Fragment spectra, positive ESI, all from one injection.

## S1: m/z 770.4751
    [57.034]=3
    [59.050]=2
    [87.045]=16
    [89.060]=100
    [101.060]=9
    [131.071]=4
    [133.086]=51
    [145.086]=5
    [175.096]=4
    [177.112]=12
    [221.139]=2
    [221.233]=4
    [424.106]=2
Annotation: Likely formula C33H68O18 ([M+NH4]+, ion C33H72NO18+). (p = 0.90). Elutes at 4.1 min.
Chance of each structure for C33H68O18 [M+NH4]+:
- OCCOCCOCCOCCOCCOCC(COCCOCCOCCOCCOCCO)OCCOCCOCCOCCOCCO, p=13%
- something else, p=87%
Fragment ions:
- 87.045 C4H7O2+
- 89.060 C4H9O2+
- 101.060 C5H9O2+
- 133.086 C6H13O3+
- 145.086 C7H13O3+
- 175.096 C8H15O4+
- 177.112 C8H17O4+

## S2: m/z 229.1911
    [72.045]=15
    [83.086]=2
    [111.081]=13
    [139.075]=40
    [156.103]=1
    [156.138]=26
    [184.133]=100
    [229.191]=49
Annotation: [M+H]+ of C12H24N2O2; best candidate, uncertain: N,N,N',N'-tetramethyloctanediamide, CN(C)C(=O)CCCCCCC(=O)N(C)C. Class: Fatty Acyls. (p = 0.55). Elutes at 4.1 min.
Chance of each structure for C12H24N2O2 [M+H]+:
- N,N,N',N'-tetramethyloctanediamide, CN(C)C(=O)CCCCCCC(=O)N(C)C, p=55%
- something else, p=45%
Fragment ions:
- 72.045 C3H6NO+
- 111.081 C7H11O+
- 156.138 C9H18NO+
- 184.133 C10H18NO2+
- 229.191 C12H25N2O2+ precursor

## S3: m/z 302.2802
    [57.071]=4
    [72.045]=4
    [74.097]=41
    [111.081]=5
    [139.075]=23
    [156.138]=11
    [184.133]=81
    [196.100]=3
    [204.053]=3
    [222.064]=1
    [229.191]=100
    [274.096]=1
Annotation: Low-mass fragments fit 156.138 C9H18NO+, 74.097 C4H12N+. Elutes at 4.1 min.

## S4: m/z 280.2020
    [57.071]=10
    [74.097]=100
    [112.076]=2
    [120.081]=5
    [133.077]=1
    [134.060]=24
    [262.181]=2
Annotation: Formula candidates: C15H26N3O2+ (score 0.80, explains 81%). If right, neutral C15H25N3O2, [M+H]+. Assuming C15H26N3O2+: fragment formulas: 134.060 C8H8NO+, 120.081 C8H10N+, 74.097 C4H12N+, 57.071 C4H9+. Elutes at 4.1 min.

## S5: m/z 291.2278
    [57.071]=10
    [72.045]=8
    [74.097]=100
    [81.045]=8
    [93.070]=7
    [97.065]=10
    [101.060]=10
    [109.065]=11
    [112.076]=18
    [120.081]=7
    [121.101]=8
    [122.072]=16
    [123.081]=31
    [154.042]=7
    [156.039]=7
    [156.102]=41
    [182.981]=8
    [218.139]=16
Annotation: Formula candidates: C14H31N2O4+ (score 0.36, explains 74%). Low-mass fragments fit 122.072 C6H8N3+, 101.060 C5H9O2+, 81.045 C4H5N2+, 74.097 C4H12N+, 72.045 C3H6NO+. Elutes at 4.1 min.

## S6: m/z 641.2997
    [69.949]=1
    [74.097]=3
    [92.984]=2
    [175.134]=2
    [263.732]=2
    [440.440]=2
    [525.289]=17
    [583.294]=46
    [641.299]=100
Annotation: Formula candidates: C26H50NaO16+ (score 0.11, explains 64%). Elutes at 4.1 min.

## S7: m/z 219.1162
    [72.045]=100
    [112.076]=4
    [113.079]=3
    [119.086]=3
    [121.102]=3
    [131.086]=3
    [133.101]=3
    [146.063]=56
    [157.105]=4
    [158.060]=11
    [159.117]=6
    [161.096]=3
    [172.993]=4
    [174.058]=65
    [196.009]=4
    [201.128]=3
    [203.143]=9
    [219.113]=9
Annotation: Likely formula C9H18N2O2S ([M+H]+, ion C9H19N2O2S+). (p = 0.74). Elutes at 4.1 min.
Fragment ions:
- 72.045 C3H6NO+
- 112.076 C6H10NO+
- 146.063 C6H12NOS+
- 174.058 C7H12NO2S+

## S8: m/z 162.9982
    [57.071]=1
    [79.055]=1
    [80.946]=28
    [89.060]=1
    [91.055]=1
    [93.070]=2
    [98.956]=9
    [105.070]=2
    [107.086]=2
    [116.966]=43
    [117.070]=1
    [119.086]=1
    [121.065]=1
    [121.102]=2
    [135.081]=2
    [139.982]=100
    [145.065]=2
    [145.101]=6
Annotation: Likely inorganic or metal-containing ion. (p = 0.80). Elutes at 4.1 min.

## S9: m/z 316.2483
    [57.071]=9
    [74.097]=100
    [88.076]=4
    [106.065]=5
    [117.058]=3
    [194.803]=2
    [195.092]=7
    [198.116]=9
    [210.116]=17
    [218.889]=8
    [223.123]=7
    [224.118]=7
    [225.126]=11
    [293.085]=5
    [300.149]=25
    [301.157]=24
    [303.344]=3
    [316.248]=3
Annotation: Best ion formula, uncertain: C17H34NO4+. (p = 0.66). Elutes at 4.1 min.
Fragment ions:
- 57.071 C4H9+
- 74.097 C4H12N+
- 106.065 C7H8N+
- 316.248 C17H34NO4+ precursor

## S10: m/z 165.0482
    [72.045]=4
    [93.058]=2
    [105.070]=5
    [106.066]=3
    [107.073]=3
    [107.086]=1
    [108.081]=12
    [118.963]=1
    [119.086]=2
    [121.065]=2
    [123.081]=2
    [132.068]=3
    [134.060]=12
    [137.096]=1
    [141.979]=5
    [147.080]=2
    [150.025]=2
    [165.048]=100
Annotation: Best ion formula, uncertain: C8H9N2S+. This spectrum alone may not be enough to confirm it. Elutes at 4.2 min.

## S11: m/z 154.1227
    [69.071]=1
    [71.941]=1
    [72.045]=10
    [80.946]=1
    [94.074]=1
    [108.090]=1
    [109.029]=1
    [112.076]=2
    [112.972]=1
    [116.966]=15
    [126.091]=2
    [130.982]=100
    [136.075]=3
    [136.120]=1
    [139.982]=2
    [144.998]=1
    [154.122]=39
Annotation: Best ion formula, uncertain: C9H16NO+. Another ion of the same compound would help confirm this. Some main peaks are unassigned, so the spectrum may be mixed. Elutes at 4.2 min.

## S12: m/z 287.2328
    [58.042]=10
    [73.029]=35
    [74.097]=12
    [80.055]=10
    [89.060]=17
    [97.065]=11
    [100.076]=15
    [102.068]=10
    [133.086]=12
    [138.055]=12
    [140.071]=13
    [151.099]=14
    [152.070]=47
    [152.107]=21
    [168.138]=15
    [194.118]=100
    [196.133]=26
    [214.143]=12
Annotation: Low-mass fragments fit 133.086 C6H13O3+, 100.076 C5H10NO+, 97.065 C6H9O+, 89.060 C4H9O2+, 74.097 C4H12N+. Elutes at 4.2 min.

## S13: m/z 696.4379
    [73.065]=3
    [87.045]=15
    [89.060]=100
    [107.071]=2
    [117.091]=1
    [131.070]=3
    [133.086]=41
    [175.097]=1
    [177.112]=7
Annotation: Likely HO-PEG15-OH, OCCOCCOCCOCCOCCOCCOCCOCCOCCOCCOCCOCCOCCOCCOCCO (C30H62O16, [M+NH4]+). Class: Organooxygen compounds. (p = 0.71). Elutes at 4.2 min.
Chance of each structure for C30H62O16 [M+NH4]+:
- HO-PEG15-OH, OCCOCCOCCOCCOCCOCCOCCOCCOCCOCCOCCOCCOCCOCCOCCO, p=71%
- something else, p=29%
Fragment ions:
- 87.045 C4H7O2+
- 89.060 C4H9O2+ (piece *CCOCCO)
- 133.086 C6H13O3+ (piece *CCOCCOCCO)
- 177.112 C8H17O4+ (piece *CCOCCOCCOCCO)

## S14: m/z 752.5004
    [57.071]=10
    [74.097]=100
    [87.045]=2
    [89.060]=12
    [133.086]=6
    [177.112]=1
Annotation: Formula candidates: C45H71NO6P+ (score 0.20, explains 94%). Low-mass fragments fit 133.086 C6H13O3+, 89.060 C4H9O2+, 74.097 C4H12N+, 57.071 C4H9+. Elutes at 4.2 min.

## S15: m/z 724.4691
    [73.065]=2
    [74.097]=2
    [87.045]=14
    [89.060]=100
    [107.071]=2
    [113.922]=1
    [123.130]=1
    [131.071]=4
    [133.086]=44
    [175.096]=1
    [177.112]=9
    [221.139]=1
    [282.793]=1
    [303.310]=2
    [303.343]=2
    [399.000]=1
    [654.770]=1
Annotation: Best ion formula, uncertain: C32H70NO16+. (p = 0.59). Elutes at 4.2 min.
Chance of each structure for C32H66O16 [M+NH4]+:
- OCCOCCOCCOCCOCCOCCOCCOCCCCOCCOCCOCCOCCOCCOCCOCCO (in silico), p=11%
- CCOCCOCCOCCOCCOCCOCCOCCOCCOCCOCCOCCOCCOCCOCCOCCO, p=4%
- something else, p=85%
Fragment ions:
- 87.045 C4H7O2+
- 89.060 C4H9O2+
- 133.086 C6H13O3+
- 177.112 C8H17O4+

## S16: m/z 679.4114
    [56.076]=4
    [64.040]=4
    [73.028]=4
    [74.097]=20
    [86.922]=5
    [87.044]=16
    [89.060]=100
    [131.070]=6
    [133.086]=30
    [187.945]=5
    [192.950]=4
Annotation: Likely HO-PEG15-OH, OCCOCCOCCOCCOCCOCCOCCOCCOCCOCCOCCOCCOCCOCCOCCO (C30H62O16, [M+H]+). Class: Organooxygen compounds. (p = 0.83). Elutes at 4.2 min.
Chance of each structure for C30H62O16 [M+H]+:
- HO-PEG15-OH, OCCOCCOCCOCCOCCOCCOCCOCCOCCOCCOCCOCCOCCOCCOCCO, p=83%
- something else, p=17%
Fragment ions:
- 87.044 C4H7O2+
- 89.060 C4H9O2+ (piece *CCOCCO)
- 131.070 C6H11O3+
- 133.086 C6H13O3+ (piece *CCOCCOCCO)

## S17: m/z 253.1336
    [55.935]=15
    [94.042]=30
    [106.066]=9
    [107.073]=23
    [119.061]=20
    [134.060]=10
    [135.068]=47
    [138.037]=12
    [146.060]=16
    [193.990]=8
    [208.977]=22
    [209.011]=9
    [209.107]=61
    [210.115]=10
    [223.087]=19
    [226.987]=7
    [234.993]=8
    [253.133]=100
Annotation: Likely formula C16H16N2O ([M+H]+, ion C16H17N2O+). (p = 0.81). Elutes at 4.2 min.
Fragment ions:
- 94.042 C6H6O+•
- 106.066 C7H8N+
- 107.073 C7H9N+•
- 119.061 C7H7N2+
- 134.060 C8H8NO+
- 135.068 C8H9NO+•
- 146.060 C9H8NO+
- 209.107 C14H13N2+
- 210.115 C14H14N2+•
- 223.087 C14H11N2O+
- 253.133 C16H17N2O+ precursor

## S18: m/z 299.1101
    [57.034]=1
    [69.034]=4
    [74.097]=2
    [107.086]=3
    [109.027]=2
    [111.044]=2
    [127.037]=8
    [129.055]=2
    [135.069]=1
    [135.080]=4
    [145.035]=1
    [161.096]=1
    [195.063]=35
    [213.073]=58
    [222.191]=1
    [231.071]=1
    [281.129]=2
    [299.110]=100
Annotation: [M+Na]+ of C12H20O7; best candidate, uncertain: 3R-[3R-(3R-Hydroxybutyryloxy)-butyryloxy)buteric acid, CC(O)CC(=O)OC(C)CC(=O)OC(C)CC(=O)O. (p = 0.69). Elutes at 4.2 min.
Chance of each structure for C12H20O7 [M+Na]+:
- 3R-[3R-(3R-Hydroxybutyryloxy)-butyryloxy)buteric acid, CC(O)CC(=O)OC(C)CC(=O)OC(C)CC(=O)O, p=69%
- something else, p=31%
Fragment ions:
- 69.034 C4H5O+
- 107.086 C8H11+
- 127.037 C4H8NaO3+
- 135.080 C9H11O+
- 195.063 C8H12NaO4+
- 213.073 C8H14NaO5+
- 299.110 C12H20NaO7+ precursor

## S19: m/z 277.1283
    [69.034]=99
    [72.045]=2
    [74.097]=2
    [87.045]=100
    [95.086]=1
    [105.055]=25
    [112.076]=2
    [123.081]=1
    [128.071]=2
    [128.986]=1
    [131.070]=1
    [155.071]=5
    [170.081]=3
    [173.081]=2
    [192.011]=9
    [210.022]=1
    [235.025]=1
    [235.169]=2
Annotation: Likely 3R-[3R-(3R-Hydroxybutyryloxy)-butyryloxy)buteric acid, CC(O)CC(=O)OC(C)CC(=O)OC(C)CC(=O)O (C12H20O7, [M+H]+). Class: Carboxylic acids and derivatives. (p = 0.75). Elutes at 4.2 min.
Chance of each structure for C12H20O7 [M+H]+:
- 3R-[3R-(3R-Hydroxybutyryloxy)-butyryloxy)buteric acid, CC(O)CC(=O)OC(C)CC(=O)OC(C)CC(=O)O, p=75%
- something else, p=25%
Fragment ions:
- 69.034 C4H5O+
- 87.045 C4H7O2+
- 105.055 C4H9O3+
- 155.071 C8H11O3+

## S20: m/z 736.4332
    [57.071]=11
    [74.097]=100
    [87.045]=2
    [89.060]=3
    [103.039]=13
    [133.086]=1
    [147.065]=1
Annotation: Best ion formula, uncertain: C32H66NO17+. A better scan would help confirm this. (p = 0.85). Elutes at 4.3 min.
Fragment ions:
- 57.071 C4H9+
- 103.039 C4H7O3+

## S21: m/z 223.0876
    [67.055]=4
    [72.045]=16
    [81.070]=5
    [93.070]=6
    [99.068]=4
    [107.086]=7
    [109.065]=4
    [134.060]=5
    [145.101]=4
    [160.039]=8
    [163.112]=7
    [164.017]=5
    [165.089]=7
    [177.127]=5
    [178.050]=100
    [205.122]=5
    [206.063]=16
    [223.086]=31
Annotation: Low-mass fragments fit 107.086 C8H11+, 93.070 C7H9+, 72.045 C3H6NO+. Elutes at 4.3 min.

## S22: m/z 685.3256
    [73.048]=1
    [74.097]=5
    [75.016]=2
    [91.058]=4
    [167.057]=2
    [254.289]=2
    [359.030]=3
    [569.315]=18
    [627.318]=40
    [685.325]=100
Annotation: Low-mass fragments fit 167.057 C6H7N4O2+, 74.097 C4H12N+. Elutes at 4.3 min.

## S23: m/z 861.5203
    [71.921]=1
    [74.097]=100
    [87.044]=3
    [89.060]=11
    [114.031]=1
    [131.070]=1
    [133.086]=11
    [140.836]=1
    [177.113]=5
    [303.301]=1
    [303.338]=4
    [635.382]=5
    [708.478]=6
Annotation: Low-mass fragments fit 133.086 C6H13O3+, 89.060 C4H9O2+, 74.097 C4H12N+. Elutes at 4.3 min.

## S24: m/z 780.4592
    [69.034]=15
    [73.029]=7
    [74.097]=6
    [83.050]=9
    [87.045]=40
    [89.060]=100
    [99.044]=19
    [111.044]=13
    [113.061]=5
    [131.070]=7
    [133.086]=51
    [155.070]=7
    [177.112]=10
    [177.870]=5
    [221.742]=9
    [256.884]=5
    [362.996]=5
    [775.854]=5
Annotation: Low-mass fragments fit 155.070 C8H11O3+, 133.086 C6H13O3+, 131.070 C6H11O3+, 111.044 C6H7O2+, 99.044 C5H7O2+, 89.060 C4H9O2+, 87.045 C4H7O2+, 83.050 C5H7O+, 74.097 C4H12N+, 73.029 C3H5O2+, 69.034 C4H5O+. Elutes at 4.3 min.

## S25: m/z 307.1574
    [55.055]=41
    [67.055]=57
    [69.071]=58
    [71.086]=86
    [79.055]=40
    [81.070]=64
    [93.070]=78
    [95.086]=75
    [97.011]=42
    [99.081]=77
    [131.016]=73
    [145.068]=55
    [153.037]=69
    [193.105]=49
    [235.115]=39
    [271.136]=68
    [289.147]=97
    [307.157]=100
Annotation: Formula candidates: C17H24ClN2O+ (score 0.10, explains 57%). Losses from the precursor: H2O to 289.147, 2 H2O to 271.136. Low-mass fragments fit 99.081 C6H11O+, 95.086 C7H11+, 93.070 C7H9+, 81.070 C6H9+, 79.055 C6H7+, 71.086 C5H11+, 69.071 C5H9+, 67.055 C5H7+. Elutes at 4.3 min.

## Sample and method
MS platform: Q Exactive HF
Study design: Exo-metabolomics of culture supernatant from iron oxidizing bacteria, compared with medium blanks. Supernatants were solid phase extracted and analysed by untargeted LC-MS/MS.
Preparation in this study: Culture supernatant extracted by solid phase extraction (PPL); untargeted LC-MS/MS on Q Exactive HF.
Run details: material: culture supernatant; extract: solid phase extraction (PPL)
Study: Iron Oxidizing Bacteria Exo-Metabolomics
